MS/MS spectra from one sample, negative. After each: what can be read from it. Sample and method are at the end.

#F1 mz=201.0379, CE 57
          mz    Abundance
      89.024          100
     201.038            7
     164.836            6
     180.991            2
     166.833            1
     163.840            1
Tentative composition C6H10NaO6-. This ion alone may not settle the call. Confidence 0.80. Retention time: 3.6 min.
Assigned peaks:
- 201.038 = C6H10NaO6- precursor
- 89.024 = C3H5O3- loss of C3H5NaO3

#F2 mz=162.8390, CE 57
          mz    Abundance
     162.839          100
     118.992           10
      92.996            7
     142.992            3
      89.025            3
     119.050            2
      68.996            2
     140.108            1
No formula scored well. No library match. Retention time: 3.6 min.

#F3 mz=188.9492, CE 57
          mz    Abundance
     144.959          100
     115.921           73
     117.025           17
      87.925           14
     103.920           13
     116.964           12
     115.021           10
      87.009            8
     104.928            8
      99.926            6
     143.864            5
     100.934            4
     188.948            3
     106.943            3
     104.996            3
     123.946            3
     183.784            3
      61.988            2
Reads as inorganic or metal-containing ion. Confidence 0.80. Retention time: 3.6 min.

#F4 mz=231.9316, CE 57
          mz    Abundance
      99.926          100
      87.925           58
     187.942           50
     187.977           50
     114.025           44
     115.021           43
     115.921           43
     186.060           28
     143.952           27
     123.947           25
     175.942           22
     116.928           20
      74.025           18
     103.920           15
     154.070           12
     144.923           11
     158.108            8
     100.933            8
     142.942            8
Reads as inorganic or metal-containing ion. Confidence 0.80. Retention time: 3.6 min.

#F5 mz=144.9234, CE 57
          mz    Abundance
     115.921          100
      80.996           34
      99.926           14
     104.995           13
Reads as inorganic or metal-containing ion. This scan alone may not settle the call. Confidence 0.78. Retention time: 3.6 min.

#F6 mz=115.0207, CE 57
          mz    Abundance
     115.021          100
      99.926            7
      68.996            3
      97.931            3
Reads as inorganic or metal-containing ion. Confidence 0.80. Retention time: 3.6 min.

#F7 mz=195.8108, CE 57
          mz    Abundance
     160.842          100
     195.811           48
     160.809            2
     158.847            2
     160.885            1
Reads as inorganic or metal-containing ion. Confidence 0.80. Retention time: 3.6 min.

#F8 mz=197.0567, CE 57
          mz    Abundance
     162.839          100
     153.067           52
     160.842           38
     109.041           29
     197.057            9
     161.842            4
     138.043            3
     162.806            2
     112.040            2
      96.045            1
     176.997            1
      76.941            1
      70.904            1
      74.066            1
Tentative composition C8H9N2O4-. Much of the strong signal is not assigned to this ion. Retention time: 3.6 min.

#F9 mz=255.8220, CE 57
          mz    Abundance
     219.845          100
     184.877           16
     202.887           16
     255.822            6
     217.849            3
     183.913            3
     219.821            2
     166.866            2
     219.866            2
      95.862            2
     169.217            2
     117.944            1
Reads as inorganic or metal-containing ion. Confidence 0.80. Retention time: 3.6 min.

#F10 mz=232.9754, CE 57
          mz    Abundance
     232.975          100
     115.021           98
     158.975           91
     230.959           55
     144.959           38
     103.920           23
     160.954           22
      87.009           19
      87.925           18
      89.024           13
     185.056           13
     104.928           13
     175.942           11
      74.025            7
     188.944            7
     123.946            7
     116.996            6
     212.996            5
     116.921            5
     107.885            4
Reads as inorganic or metal-containing ion. Confidence 0.80. The spectrum may be mixed. Retention time: 3.6 min.

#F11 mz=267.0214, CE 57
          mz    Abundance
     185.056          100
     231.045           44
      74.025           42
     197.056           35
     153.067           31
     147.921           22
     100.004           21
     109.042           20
[M+Cl]- of C8H12N2O4S; a weak lead is 2-[(3-acetyl-1,3-thiazolidine-4-carbonyl)amino]acetic acid, CC(=O)N1CSCC1C(=O)NCC(=O)O or something close to it. Likely class: Carboxylic acids and derivatives. This ion alone may not settle the call. Confidence 0.51. Retention time: 3.6 min.
Assigned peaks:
- 231.045 = C8H11N2O4S- loss of HCl
- 197.056 = C8H9N2O4- loss of H3ClS
- 185.056 = C7H9N2O4- loss of CH3ClS
- 153.067 = C7H9N2O2- loss of CH3ClO2S
- 100.004 = C3H2NO3- loss of C5H10ClNOS
- 74.025 = C2H4NO2- loss of C6H8ClNO2S

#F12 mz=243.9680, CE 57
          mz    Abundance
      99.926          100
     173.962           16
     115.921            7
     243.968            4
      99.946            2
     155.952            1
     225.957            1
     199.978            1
Reads as inorganic or metal-containing ion. Confidence 0.80. Retention time: 3.7 min.

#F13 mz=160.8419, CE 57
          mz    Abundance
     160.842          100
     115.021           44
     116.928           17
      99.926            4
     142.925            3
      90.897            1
Reads as inorganic or metal-containing ion. Confidence 0.80. Retention time: 3.7 min.

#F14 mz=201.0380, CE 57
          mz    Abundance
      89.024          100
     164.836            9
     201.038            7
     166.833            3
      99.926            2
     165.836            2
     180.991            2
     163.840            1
Tentative composition C6H10NaO6-. This ion alone may not settle the call. Confidence 0.81. Retention time: 3.7 min.
Assigned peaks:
- 201.038 = C6H10NaO6- precursor
- 89.024 = C3H5O3- loss of C3H5NaO3

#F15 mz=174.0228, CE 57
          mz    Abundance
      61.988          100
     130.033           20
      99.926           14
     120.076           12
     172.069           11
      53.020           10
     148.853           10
Ion formula C6H8NO3S-; adduct and structure open. This scan alone may not settle the call. Confidence 0.96. Retention time: 3.7 min.
Assigned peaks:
- 130.033 = C5H8NOS- loss of CO2

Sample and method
Sample origin: Homo sapiens; Rickettsia parkeri
MS platform: Thermo Q Exactive HF hybrid Orbitrap
Time: 4 days
Treatment: Rickettsia parkeri infection
Material: A549 cells
Strain: A549
Sample: genotype: Rickettsia parkeri & human
Project: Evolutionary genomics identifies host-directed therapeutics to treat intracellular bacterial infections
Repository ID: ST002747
